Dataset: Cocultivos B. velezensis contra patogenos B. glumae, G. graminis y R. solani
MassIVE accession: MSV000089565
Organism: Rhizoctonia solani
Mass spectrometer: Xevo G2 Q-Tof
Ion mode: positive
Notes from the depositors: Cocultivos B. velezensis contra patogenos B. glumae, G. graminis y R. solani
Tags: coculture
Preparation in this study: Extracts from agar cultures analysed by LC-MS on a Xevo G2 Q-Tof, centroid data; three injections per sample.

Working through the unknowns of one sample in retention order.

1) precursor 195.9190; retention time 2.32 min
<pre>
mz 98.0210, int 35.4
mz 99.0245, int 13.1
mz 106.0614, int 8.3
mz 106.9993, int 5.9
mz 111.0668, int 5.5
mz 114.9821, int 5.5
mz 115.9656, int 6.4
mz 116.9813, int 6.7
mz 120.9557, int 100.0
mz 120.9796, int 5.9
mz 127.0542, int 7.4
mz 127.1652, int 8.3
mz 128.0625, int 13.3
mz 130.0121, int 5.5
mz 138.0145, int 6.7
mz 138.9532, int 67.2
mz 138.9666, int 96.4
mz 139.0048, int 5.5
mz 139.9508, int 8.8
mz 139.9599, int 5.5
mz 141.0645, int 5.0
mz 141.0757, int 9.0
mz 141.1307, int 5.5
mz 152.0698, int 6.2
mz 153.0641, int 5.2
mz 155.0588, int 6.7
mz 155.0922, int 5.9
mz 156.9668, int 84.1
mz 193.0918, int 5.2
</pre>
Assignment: Likely inorganic or metal-containing ion. A better scan would help confirm this. Estimated probability 0.78.

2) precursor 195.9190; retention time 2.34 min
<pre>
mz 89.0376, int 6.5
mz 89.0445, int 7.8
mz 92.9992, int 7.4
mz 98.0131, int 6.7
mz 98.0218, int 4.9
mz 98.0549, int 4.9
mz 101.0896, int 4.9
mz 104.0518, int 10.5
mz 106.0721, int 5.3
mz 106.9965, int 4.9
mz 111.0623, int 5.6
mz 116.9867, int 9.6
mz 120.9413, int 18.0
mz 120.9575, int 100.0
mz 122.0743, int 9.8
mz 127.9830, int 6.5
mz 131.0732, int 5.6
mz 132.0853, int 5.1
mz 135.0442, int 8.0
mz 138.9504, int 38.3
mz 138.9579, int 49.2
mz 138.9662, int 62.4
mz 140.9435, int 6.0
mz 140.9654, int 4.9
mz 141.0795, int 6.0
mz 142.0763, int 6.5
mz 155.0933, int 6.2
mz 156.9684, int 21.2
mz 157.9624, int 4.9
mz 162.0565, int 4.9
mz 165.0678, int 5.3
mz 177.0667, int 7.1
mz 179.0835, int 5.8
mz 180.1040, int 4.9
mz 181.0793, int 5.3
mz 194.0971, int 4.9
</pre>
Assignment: Likely inorganic or metal-containing ion. A better scan would help confirm this. Estimated probability 0.78.

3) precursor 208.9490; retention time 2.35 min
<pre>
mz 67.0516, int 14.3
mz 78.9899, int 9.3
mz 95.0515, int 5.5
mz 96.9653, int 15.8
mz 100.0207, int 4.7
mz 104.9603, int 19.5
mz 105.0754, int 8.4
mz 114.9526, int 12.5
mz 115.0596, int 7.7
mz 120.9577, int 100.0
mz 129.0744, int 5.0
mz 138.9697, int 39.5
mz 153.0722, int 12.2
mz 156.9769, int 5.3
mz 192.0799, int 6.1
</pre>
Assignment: Likely inorganic or metal-containing ion. A better scan would help confirm this. Estimated probability 0.78.

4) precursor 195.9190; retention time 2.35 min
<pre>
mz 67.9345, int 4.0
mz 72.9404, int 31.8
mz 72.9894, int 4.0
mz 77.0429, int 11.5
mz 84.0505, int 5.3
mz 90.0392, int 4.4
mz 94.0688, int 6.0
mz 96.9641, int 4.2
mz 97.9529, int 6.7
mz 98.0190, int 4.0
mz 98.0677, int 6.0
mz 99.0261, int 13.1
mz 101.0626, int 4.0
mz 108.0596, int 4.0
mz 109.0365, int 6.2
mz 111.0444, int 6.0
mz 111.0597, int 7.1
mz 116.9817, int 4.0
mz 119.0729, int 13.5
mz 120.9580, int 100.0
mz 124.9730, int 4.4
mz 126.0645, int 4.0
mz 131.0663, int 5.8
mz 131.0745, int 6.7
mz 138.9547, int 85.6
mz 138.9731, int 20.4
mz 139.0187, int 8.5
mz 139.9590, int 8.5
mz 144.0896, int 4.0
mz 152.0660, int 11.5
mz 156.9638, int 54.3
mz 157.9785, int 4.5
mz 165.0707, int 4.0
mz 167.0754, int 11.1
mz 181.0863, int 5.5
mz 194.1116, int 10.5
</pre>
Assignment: Likely inorganic or metal-containing ion. A better scan would help confirm this. Estimated probability 0.78.

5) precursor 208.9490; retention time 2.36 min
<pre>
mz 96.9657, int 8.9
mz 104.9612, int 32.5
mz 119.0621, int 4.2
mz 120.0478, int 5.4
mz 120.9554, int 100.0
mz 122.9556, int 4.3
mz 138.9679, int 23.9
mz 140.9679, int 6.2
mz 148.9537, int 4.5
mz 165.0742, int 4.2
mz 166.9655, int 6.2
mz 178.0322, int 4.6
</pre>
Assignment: Likely inorganic or metal-containing ion. A better scan would help confirm this. Estimated probability 0.78.

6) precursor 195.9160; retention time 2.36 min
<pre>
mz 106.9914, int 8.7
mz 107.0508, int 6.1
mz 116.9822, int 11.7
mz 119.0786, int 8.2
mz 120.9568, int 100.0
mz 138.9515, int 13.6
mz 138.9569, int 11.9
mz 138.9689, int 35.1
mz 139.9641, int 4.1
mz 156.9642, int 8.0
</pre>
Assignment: Likely inorganic or metal-containing ion. A better scan would help confirm this. Estimated probability 0.78.

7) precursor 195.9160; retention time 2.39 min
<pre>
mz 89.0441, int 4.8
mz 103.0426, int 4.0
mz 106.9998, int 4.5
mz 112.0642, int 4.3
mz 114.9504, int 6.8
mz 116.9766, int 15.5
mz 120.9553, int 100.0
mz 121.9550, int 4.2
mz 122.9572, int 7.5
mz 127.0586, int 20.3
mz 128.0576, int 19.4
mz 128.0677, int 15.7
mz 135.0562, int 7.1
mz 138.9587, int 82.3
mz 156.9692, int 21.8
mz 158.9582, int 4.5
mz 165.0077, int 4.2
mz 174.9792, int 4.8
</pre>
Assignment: Likely inorganic or metal-containing ion. A better scan would help confirm this. Estimated probability 0.78.

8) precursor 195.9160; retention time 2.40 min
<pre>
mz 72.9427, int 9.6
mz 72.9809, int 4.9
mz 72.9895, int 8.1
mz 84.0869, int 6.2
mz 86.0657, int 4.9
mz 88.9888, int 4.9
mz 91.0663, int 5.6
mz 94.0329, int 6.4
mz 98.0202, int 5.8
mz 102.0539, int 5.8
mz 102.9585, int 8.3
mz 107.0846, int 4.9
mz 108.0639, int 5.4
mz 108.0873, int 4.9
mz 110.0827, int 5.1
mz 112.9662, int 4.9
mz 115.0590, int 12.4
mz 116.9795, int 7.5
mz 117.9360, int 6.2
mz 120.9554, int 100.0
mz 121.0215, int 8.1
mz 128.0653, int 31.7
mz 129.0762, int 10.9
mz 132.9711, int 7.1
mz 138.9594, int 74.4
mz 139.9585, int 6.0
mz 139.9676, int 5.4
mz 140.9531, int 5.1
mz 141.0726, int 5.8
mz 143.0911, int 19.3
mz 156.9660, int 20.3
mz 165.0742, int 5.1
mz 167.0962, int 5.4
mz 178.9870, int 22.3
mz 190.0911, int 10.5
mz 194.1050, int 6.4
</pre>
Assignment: Likely inorganic or metal-containing ion. A better scan would help confirm this. Estimated probability 0.78.

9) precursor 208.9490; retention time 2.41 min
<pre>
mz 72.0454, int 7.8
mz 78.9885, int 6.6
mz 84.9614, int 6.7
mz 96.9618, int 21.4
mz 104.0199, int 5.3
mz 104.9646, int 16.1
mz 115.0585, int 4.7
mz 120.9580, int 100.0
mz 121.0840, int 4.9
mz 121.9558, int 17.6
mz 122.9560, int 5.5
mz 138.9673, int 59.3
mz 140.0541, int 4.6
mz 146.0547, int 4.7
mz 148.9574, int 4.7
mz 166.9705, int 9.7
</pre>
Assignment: Likely inorganic or metal-containing ion. Estimated probability 0.80.

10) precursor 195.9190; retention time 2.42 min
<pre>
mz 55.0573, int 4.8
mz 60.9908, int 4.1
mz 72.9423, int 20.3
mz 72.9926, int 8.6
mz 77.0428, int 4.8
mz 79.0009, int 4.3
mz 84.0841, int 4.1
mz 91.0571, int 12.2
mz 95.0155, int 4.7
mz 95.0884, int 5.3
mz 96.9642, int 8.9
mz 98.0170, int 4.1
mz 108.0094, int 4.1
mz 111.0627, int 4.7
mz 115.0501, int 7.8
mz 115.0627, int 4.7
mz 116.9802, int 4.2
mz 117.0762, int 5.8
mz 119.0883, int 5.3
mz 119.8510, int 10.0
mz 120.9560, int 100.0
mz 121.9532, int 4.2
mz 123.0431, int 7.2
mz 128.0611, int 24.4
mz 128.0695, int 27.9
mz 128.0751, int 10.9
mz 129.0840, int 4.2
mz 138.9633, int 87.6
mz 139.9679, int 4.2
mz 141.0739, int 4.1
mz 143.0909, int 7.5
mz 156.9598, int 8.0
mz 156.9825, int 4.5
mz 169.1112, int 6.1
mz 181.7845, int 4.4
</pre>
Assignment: Likely inorganic or metal-containing ion. A better scan would help confirm this. Estimated probability 0.78.

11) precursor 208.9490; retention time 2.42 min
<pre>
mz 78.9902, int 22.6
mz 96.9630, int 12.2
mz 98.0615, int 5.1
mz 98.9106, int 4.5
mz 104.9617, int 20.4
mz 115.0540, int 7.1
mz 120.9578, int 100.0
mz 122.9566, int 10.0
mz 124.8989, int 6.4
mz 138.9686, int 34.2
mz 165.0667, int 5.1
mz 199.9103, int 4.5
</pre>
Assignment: Likely inorganic or metal-containing ion. Estimated probability 0.80.

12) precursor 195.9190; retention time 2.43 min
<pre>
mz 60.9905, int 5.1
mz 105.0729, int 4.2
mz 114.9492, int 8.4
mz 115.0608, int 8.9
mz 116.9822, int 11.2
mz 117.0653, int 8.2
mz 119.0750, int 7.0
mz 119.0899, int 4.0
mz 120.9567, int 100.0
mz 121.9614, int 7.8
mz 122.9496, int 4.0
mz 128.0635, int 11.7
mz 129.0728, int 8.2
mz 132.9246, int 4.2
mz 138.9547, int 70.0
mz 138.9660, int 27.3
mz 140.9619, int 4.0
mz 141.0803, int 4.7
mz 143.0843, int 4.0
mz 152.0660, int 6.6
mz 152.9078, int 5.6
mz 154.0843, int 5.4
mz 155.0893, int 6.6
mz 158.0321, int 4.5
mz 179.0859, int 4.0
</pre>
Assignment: Likely inorganic or metal-containing ion. A better scan would help confirm this. Estimated probability 0.78.

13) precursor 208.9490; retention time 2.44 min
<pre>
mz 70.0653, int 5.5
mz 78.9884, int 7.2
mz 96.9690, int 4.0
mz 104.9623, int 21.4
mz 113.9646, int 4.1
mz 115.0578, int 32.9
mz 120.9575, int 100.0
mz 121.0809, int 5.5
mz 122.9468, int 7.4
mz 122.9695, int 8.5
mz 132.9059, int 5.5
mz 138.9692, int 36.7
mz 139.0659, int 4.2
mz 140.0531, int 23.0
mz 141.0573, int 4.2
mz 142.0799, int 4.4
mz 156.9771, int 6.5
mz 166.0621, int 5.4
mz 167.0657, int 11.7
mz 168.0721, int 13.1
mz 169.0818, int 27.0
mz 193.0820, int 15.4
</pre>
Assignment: Likely inorganic or metal-containing ion. A better scan would help confirm this. Estimated probability 0.78.

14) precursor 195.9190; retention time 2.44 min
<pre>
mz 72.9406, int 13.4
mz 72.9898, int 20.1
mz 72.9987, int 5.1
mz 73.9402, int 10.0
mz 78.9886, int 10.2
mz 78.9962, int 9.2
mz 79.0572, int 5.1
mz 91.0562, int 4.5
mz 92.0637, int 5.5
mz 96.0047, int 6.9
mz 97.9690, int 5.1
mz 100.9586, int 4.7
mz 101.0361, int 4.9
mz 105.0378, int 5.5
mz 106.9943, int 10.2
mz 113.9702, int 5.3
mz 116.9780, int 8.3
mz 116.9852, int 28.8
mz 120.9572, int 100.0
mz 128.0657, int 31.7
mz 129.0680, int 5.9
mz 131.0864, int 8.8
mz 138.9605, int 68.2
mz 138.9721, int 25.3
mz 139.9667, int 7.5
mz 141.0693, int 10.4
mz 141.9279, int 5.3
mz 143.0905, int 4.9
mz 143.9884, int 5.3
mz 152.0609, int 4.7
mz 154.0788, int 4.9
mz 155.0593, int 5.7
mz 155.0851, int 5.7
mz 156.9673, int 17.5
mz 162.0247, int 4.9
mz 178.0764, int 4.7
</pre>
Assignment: Likely inorganic or metal-containing ion. A better scan would help confirm this. Estimated probability 0.78.

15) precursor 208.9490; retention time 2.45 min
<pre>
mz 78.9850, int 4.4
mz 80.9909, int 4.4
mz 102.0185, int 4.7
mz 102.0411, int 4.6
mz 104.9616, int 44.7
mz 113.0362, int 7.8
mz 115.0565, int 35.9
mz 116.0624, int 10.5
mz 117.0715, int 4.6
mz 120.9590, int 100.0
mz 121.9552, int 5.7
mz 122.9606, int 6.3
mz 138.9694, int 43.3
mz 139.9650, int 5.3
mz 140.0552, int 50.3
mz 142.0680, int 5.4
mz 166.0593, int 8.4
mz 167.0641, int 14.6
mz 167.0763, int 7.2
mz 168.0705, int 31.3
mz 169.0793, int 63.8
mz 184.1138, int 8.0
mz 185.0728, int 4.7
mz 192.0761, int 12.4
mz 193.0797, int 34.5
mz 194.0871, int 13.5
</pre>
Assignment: Likely inorganic or metal-containing ion. A better scan would help confirm this. Estimated probability 0.78.

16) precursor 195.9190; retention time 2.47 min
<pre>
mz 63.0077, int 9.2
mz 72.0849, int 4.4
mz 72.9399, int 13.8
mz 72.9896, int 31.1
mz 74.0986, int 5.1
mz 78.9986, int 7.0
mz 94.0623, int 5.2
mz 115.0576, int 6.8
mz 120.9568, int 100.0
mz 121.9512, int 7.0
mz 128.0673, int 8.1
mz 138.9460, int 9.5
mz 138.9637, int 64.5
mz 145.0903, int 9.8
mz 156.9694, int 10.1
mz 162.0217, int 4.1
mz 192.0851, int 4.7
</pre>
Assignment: Likely inorganic or metal-containing ion. A better scan would help confirm this. Estimated probability 0.78.
